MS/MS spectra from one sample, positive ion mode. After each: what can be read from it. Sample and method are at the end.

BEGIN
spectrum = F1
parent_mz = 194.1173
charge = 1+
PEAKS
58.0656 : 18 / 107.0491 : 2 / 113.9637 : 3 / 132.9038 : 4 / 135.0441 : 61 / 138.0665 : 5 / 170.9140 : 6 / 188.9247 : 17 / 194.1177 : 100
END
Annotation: [M]+ of C11H16NO2; a weak lead is (4-carboxyphenyl)methyl-trimethylazanium, C[N+](C)(C)Cc1ccc(C(=O)O)cc1 or something close to it. Confidence 0.51. tR 2 s.
Peak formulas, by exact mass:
m/z 58.0656 C3H8N+ loss of C8H8O2
m/z 135.0441 C8H7O2+ loss of C3H9N
m/z 194.1177 C11H16NO2+ precursor
Structure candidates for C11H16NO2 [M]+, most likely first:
(4-carboxyphenyl)methyl-trimethylazanium, C[N+](C)(C)Cc1ccc(C(=O)O)cc1 39%
(3-carboxyphenyl)methyl-trimethylazanium, C[N+](C)(C)Cc1cccc(C(=O)O)c1 3%
something else 58%

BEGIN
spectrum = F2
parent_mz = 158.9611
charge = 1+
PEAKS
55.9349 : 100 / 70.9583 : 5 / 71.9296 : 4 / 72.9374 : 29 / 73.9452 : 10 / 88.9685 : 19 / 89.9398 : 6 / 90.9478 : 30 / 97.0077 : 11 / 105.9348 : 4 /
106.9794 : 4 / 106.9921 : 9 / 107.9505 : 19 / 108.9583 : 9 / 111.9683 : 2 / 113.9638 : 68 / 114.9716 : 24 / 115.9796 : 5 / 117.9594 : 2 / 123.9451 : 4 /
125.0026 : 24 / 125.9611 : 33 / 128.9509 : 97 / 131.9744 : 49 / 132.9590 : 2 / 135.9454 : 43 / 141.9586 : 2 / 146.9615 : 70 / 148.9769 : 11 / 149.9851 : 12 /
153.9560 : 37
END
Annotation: Reads as inorganic or metal-containing ion. Confidence 0.80. tR 3 s.

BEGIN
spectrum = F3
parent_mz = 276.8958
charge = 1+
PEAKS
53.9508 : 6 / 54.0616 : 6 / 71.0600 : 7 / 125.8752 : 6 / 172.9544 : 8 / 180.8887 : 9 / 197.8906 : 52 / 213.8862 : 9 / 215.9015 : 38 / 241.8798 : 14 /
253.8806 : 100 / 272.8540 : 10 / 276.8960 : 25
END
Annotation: Reads as inorganic or metal-containing ion. Confidence 0.80. tR 4 s.

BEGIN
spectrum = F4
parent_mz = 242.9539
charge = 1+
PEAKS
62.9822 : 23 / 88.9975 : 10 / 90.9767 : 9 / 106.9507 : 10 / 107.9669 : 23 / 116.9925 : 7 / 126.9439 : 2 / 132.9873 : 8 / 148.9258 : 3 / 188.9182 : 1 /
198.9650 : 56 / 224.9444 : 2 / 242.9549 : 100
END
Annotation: Reads as inorganic or metal-containing ion. Confidence 0.80. tR 15 s.

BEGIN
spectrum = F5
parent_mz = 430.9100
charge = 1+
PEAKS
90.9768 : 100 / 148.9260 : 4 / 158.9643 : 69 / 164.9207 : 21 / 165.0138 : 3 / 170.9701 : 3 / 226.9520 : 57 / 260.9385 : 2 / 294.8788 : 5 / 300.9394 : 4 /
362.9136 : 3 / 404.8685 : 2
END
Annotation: Reads as inorganic or metal-containing ion. Confidence 0.80. tR 15 s.

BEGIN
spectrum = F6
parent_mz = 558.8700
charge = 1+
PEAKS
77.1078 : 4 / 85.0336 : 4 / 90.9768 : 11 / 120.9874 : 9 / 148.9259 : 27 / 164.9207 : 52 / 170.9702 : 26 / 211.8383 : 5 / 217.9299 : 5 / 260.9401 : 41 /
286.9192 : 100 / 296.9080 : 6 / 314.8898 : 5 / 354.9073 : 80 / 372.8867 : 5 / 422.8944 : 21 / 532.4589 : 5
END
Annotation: Reads as inorganic or metal-containing ion. Confidence 0.80. tR 16 s.

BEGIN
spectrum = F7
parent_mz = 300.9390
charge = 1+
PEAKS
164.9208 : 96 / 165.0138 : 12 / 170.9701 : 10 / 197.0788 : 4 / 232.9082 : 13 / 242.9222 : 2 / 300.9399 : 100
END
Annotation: Reads as inorganic or metal-containing ion. Confidence 0.80. tR 16 s.

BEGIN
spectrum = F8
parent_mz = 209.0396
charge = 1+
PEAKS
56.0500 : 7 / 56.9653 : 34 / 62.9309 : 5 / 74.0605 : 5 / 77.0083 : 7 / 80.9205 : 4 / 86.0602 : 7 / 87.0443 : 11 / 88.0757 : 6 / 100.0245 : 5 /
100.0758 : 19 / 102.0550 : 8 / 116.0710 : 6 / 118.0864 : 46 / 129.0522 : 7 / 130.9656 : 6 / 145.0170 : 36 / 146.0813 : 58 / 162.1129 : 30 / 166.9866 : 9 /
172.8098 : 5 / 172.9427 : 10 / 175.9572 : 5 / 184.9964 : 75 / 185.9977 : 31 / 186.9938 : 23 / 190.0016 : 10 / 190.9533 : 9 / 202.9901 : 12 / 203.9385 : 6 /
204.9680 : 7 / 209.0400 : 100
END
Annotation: Small ions: 56.0500 C3H6N+. tR 17 s.

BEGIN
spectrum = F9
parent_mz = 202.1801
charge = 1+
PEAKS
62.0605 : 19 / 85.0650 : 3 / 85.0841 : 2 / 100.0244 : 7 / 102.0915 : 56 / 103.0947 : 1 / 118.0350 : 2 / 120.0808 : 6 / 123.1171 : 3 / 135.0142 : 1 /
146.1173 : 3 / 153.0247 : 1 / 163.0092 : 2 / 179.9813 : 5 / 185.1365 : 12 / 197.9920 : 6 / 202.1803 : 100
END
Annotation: [M+H]+ of C11H23NO2; a weak lead is 4-Hydroxy-1-(2-hydroxyethyl)-2,2,6,6-tetramethylpiperidine, CC1(C)CC(O)CC(C)(C)N1CCO or something close to it. A better scan would help confirm this. Confidence 0.68. tR 18 s.
Peak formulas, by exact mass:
m/z 62.0605 C2H8NO+ loss of C9H16O
m/z 85.0650 C5H9O+ loss of C6H15NO
m/z 102.0915 C5H12NO+ loss of C6H12O
m/z 123.1171 C9H15+ loss of C2H9NO2
m/z 146.1173 C7H16NO2+ loss of C4H8
m/z 202.1803 C11H24NO2+ precursor
Structure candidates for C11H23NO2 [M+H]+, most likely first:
4-Hydroxy-1-(2-hydroxyethyl)-2,2,6,6-tetramethylpiperidine, CC1(C)CC(O)CC(C)(C)N1CCO 43%
1-hydroxy-2,2,6-trimethyl-6-propylpiperidin-4-ol, CCCC1(C)CC(O)CC(C)(C)N1O 6%
1-(2-hydroxyethyl)-2,2,5,5-tetramethylpiperidin-4-ol, CC1(C)CN(CCO)C(C)(C)CC1O 5%
2,2-diethyl-1-hydroxy-6,6-dimethylpiperidin-4-ol, CCC1(CC)CC(O)CC(C)(C)N1O 3%
something else 43%

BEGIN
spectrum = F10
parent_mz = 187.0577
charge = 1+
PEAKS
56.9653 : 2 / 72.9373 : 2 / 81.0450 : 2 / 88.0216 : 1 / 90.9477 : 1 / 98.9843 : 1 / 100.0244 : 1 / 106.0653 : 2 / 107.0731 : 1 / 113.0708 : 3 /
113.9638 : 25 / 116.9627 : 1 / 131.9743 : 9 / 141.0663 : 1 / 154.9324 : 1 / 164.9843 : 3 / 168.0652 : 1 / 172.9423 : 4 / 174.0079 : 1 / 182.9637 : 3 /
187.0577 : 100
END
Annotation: Small ions: 113.0708 C5H9N2O+, 81.0450 C4H5N2+. tR 18 s.

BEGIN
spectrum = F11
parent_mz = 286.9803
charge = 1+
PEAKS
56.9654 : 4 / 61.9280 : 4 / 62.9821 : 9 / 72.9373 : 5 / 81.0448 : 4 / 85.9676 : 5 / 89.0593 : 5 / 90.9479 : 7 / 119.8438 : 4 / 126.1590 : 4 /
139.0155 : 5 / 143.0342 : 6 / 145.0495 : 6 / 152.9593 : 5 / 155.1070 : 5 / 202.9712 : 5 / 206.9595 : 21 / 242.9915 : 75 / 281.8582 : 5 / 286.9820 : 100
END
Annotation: Precursor loses CO2 to 242.9915. Small ions: 81.0448 C4H5N2+. tR 19 s.

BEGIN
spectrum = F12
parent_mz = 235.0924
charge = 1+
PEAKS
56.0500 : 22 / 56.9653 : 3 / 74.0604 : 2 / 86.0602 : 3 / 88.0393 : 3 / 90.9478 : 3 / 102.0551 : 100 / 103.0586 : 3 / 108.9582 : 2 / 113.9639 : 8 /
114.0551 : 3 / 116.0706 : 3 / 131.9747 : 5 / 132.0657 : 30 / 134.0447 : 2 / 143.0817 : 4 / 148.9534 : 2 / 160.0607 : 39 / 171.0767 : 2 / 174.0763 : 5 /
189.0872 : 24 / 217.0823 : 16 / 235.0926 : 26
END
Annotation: [M+H]+ of C8H14N2O6, probably Ethylenediaminetriacetic acid, O=C(O)CNCCN(CC(=O)O)CC(=O)O. Likely class: Carboxylic acids and derivatives. Confidence 0.71. tR 20 s.
Peak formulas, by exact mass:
m/z 56.0500 C3H6N+ loss of C5H9NO6
m/z 102.0551 C4H8NO2+ (*CCNCC(=O)O)
m/z 132.0657 C5H10NO3+ loss of C3H5NO3
m/z 143.0817 C6H11N2O2+ loss of C2H4O4
m/z 160.0607 C6H10NO4+ (*CCN(CC(=O)O)CC(=O)O)
m/z 174.0763 C7H12NO4+ loss of CH3NO2
m/z 189.0872 C7H13N2O4+ loss of CH2O2
m/z 217.0823 C8H13N2O5+ loss of H2O
m/z 235.0926 C8H15N2O6+ precursor
Structure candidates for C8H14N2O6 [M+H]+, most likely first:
Ethylenediaminetriacetic acid, O=C(O)CNCCN(CC(=O)O)CC(=O)O 71%
something else 29%

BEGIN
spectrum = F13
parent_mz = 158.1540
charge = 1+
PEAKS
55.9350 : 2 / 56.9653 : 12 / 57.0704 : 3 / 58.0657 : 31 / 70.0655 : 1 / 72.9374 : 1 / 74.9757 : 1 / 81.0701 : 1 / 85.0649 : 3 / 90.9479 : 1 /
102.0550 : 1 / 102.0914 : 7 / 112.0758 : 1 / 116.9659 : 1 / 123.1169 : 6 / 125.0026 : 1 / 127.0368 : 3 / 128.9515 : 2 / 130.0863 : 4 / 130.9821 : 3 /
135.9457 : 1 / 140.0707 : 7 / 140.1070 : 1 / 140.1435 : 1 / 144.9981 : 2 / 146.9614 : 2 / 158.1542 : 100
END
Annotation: Likely formula C9H19NO ([M+H]+, ion C9H20NO+). Likely class: Piperidines. Confidence 0.84. tR 20 s.
Peak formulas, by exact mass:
m/z 57.0704 C4H9+ loss of C5H11NO
m/z 58.0657 C3H8N+ loss of C6H12O
m/z 81.0701 C6H9+ loss of C3H11NO
m/z 85.0649 C5H9O+ loss of C4H11N
m/z 102.0914 C5H12NO+ loss of C4H8
m/z 123.1169 C9H15+ loss of H2O + NH3
m/z 158.1542 C9H20NO+ precursor
Structure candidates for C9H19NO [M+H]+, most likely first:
2,2,6,6-Tetramethyl-4-piperidinol, CC1(C)CC(O)CC(C)(C)N1 38%
something else 62%

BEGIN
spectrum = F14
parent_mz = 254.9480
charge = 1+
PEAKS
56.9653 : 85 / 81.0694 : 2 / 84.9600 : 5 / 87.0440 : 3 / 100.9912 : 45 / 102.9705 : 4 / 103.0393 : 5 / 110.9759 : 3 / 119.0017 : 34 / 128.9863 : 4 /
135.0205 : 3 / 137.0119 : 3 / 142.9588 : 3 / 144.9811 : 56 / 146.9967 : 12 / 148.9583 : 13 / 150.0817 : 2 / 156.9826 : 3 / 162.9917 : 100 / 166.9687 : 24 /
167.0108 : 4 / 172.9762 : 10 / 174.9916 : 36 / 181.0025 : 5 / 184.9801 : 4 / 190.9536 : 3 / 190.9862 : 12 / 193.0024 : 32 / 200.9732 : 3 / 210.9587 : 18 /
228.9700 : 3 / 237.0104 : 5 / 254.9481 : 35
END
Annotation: Probably not a sample metabolite as such: calcium adduct ion, CaC4H7O8S+. Confidence 0.81. tR 21 s.

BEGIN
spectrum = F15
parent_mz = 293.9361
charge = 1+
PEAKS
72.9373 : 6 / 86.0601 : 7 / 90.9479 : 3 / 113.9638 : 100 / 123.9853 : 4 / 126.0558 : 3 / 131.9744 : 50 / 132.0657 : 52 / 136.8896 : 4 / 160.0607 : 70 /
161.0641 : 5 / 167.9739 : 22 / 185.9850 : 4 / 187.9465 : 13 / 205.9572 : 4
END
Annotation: Small ions: 86.0601 C4H8NO+. tR 22 s.

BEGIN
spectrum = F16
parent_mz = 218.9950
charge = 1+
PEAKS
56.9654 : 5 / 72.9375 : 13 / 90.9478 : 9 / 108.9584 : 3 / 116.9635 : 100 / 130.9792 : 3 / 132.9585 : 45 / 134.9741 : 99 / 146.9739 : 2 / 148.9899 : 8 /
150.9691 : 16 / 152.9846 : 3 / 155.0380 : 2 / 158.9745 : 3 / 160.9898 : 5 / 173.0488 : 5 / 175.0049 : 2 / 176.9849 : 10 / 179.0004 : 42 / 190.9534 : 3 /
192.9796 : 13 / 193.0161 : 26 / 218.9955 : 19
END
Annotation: Reads as inorganic or metal-containing ion. Confidence 0.80. tR 23 s.

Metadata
Mass spectrometer: Q Exactive
Method: C18 RP-UHPLC Q Exactive positive
Run type: blank
Dataset: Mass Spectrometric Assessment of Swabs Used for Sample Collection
Keywords: Swab, metabolomics, GNPS, feces
